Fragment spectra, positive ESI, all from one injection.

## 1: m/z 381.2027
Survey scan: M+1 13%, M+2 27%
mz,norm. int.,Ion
159.0768,100,C6H11N2O3+
72.0452,15,C3H6NO+
141.0662,4,C6H9N2O2+
149.0601,4,
Which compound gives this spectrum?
C19H29N2O6+; most likely C19H28N2O6 as [M+H]+. No structure assigned. Eluted at 68 s. Collision energy 27.5.

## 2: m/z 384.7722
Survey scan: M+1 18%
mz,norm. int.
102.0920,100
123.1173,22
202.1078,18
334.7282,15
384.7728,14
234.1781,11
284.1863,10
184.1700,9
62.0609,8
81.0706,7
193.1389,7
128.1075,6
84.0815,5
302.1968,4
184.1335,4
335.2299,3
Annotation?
Reads as multiply charged ion. This ion alone may not settle the call. Eluted at 68 s. Collision energy 27.5.

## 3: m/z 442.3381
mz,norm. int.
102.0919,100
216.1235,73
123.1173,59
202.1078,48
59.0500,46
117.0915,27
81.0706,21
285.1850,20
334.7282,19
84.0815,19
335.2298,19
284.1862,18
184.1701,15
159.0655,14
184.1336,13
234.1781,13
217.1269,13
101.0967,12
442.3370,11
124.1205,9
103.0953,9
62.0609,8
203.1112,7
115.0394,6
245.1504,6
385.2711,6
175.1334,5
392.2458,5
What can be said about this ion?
C24H45N2O5+; most likely C24H44N2O5 as [M+H]+. No structure assigned. The selected precursor is its M+1 isotope peak. The spectrum may be mixed. Eluted at 56 s. Collision energy 27.5.

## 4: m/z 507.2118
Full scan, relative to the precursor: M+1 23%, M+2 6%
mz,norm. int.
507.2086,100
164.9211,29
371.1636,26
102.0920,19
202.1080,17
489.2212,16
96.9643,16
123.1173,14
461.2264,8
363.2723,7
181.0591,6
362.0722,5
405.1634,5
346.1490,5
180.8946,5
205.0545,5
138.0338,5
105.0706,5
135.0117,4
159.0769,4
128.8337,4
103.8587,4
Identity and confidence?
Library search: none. No formula scored well. Low-mass fragments fit 159.0769 C6H11N2O3+, 123.1173 C9H15+, 105.0706 C8H9+, 102.0920 C5H12NO+. Eluted at 62 s. Collision energy 27.5.

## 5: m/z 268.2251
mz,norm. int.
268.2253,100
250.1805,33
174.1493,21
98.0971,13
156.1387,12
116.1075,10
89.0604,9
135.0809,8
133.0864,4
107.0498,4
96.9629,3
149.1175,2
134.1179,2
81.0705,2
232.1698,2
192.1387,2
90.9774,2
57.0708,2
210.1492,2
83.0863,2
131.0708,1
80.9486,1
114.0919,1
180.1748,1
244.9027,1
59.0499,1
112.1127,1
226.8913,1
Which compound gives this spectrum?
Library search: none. No formula scored well. Low-mass fragments fit 174.1493 C9H20NO2+, 149.1175 C7H17O3+, 134.1179 C6H16NO2+, 116.1075 C6H14NO+, 89.0604 C4H9O2+. Often a marker: 89.0604 (polyethylene glycol unit); isomers are possible. The spectrum may be mixed. Eluted at 58 s. Collision energy 27.5.

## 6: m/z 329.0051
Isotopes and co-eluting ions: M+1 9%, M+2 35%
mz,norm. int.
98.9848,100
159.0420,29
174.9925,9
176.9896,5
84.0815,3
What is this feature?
Tentative composition C9H19Cl3O4P+. The selected precursor is its M+2 isotope peak. Eluted at 66 s. Collision energy 27.5.

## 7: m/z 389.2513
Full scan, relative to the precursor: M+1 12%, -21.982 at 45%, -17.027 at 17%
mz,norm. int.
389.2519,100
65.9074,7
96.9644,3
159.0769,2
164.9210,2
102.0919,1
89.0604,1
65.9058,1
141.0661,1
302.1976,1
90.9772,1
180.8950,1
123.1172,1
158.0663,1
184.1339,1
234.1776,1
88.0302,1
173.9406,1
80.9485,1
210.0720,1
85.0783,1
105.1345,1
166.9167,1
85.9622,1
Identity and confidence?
Tentative composition C15H37N2O9+. This ion alone may not settle the call. Eluted at 55 s. Collision energy 27.5.

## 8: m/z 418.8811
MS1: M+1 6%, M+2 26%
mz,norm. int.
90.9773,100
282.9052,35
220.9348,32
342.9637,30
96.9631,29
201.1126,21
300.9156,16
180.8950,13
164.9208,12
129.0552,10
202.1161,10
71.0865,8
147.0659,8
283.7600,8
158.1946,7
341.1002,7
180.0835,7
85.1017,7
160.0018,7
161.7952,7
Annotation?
Reads as inorganic or metal-containing ion. Eluted at 11 s. Collision energy 27.5.

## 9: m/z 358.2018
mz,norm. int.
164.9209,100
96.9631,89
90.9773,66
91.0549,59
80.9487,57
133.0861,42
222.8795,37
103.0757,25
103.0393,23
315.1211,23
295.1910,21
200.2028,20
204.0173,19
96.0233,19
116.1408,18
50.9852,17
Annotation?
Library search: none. No formula scored well. Low-mass fragments fit 133.0861 C6H13O3+, 103.0757 C5H11O2+, 103.0393 C4H7O3+, 91.0549 C7H7+. Often a marker: 133.0861 (polyethylene glycol unit), 91.0549 (benzyl or tropylium); isomers are possible. The spectrum may be mixed. Eluted at 21 s. Collision energy 27.5.

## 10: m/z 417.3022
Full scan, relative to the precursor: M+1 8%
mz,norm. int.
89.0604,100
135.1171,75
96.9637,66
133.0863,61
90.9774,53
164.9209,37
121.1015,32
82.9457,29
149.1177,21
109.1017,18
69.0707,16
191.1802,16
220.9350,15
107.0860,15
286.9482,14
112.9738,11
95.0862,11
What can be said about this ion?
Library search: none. No formula scored well. Low-mass fragments fit 149.1177 C7H17O3+, 135.1171 C10H15+, 133.0863 C6H13O3+, 121.1015 C9H13+, 109.1017 C8H13+, 107.0860 C8H11+, 95.0862 C7H11+, 89.0604 C4H9O2+. Often a marker: 133.0863 (polyethylene glycol unit), 89.0604 (polyethylene glycol unit); isomers are possible. Eluted at 21 s. Collision energy 27.5.

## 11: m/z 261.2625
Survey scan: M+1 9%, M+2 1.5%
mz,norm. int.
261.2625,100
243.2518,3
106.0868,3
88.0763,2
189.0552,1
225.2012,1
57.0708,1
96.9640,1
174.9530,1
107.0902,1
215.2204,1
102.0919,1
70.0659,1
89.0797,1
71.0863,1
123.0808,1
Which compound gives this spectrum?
Composition C15H34NO2+; not identified further. The selected precursor is its M+1 isotope peak. Eluted at 63 s. Collision energy 27.5.

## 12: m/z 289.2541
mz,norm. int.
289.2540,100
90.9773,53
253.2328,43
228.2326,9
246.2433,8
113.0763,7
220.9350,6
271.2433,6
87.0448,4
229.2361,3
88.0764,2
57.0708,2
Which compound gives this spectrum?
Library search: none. No formula scored well. Losses from the precursor: 2 H2O to 253.2328. Low-mass fragments fit 87.0448 C4H7O2+. The spectrum may be mixed. Eluted at 58 s. Collision energy 27.5.

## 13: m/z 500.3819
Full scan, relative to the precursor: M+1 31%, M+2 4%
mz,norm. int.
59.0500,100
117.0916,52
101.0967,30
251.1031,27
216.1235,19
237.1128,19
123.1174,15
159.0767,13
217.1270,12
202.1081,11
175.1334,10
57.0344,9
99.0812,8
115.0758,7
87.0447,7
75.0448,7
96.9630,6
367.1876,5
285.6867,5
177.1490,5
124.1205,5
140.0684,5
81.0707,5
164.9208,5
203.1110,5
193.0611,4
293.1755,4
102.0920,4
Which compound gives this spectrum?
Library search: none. No formula scored well. Low-mass fragments fit 159.0767 C6H11N2O3+, 123.1174 C9H15+, 117.0916 C6H13O2+, 115.0758 C6H11O2+, 101.0967 C6H13O+, 99.0812 C6H11O+, 87.0447 C4H7O2+, 75.0448 C3H7O2+. Eluted at 61 s. Collision energy 27.5.

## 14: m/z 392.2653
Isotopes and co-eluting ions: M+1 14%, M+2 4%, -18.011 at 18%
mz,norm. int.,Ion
164.9208,100,
185.0814,83,C9H13O4+
129.0187,68,C5H5O4+
306.8520,64,
149.0235,26,C8H5O3+
96.9622,19,
96.9654,18,
71.0864,16,C5H11+
209.0815,12,C11H13O4+
133.0862,12,C6H13O3+
245.1388,11,C12H21O5+
324.2006,11,
252.3009,10,
210.8363,10,
259.1531,10,
174.8548,9,
327.0418,9,
249.7309,9,
175.0074,9,
What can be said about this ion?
C19H38NO7+; most likely C19H34O7 as [M+NH4]+. No structure assigned. Eluted at 11 s. Collision energy 27.5.
Possible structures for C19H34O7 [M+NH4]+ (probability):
  tripropyl 2-butoxypropane-1,2,3-tricarboxylate, CCCCOC(CC(=O)OCCC)(CC(=O)OCCC)C(=O)OCCC 0.06
  dibutyl 3-(2-butoxy-2-oxoethyl)-3-hydroxypentanedioate, CCCCOC(=O)CC(O)(CC(=O)OCCCC)CC(=O)OCCCC 0.04
  CCCCCOC(=O)CC(O)(CC(=O)OCCCC)C(=O)OCCCC (in silico) 0.04
  not listed 0.86

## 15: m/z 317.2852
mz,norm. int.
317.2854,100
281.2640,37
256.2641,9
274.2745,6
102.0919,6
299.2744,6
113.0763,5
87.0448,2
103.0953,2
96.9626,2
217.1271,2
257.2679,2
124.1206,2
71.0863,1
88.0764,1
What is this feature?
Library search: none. No formula scored well. Losses from the precursor: H2O to 299.2744, 2 H2O to 281.2640. Low-mass fragments fit 102.0919 C5H12NO+, 87.0448 C4H7O2+. Eluted at 70 s. Collision energy 27.5.

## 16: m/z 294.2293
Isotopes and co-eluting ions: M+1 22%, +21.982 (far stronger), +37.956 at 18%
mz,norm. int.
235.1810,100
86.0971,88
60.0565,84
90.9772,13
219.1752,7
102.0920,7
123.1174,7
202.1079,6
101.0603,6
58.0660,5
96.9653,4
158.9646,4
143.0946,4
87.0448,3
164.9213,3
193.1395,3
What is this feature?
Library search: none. No formula scored well. Low-mass fragments fit 102.0920 C5H12NO+, 86.0971 C5H12N+. Often a marker: 86.0971 (leucine or isoleucine immonium); isomers are possible. Eluted at 51 s. Collision energy 27.5.

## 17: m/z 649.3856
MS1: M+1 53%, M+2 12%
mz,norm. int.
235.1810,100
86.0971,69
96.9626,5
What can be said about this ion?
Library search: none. Ranked ion formulas (unconfirmed): C38H53N2O7+ (75% of fragment height). Low-mass fragments fit 86.0971 C5H12N+. Often a marker: 86.0971 (leucine or isoleucine immonium); isomers are possible. Eluted at 69 s. Collision energy 27.5.

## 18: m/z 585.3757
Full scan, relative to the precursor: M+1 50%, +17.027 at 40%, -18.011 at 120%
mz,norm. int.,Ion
102.0920,100,C5H12NO+
585.3758,80,C30H53N2O9+ precursor
202.1078,66,C9H16NO4+
284.1862,30,C15H26NO4+
184.1700,29,C11H22NO+
123.1173,21,C9H15+
385.2704,19,C20H37N2O5+
84.0815,15,C5H10N+
166.1594,11,C11H20N+
302.1971,10,C15H28NO5+
402.2130,9,C19H32NO8+
485.2868,9,C24H41N2O8+
246.1344,7,C11H20NO5+
140.1438,7,C9H18N+
328.2127,6,C17H30NO5+
58.0660,6,C3H8N+
96.9629,6,
128.1076,4,C7H14NO+
485.3598,4,C26H49N2O6+
341.2445,3,
65.0416,3,
467.3515,3,
228.1230,3,
What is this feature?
Tentative composition C30H53N2O9+. Eluted at 49 s. Collision energy 27.5.
Possible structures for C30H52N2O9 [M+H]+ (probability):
  CC1(C)CC(OC(=O)CCC(=O)OC2CC(C)(C)N(CCOC(=O)CCC(=O)O)C(C)(C)C2)CC(C)(C)N1CCO (in silico) 0.10
  not listed 0.90

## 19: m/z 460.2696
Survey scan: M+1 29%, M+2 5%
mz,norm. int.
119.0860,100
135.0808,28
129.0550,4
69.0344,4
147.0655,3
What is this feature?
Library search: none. Ranked ion formulas (unconfirmed): C26H38NO6+ (93% of fragment height). Under C26H38NO6+: fragments: 135.0808 C9H11O+, 119.0860 C9H11+. Eluted at 65 s. Collision energy 27.5.

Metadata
Species: Homo sapiens
Instrument: Thermo Q Exactive Orbitrap
Preparation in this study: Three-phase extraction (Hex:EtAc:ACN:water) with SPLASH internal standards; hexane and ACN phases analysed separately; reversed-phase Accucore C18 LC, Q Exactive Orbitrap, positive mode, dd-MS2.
Material: adipose tissue
Extract: acetonitrile phase (polar lipids)
Clinical group: healthy
Sample: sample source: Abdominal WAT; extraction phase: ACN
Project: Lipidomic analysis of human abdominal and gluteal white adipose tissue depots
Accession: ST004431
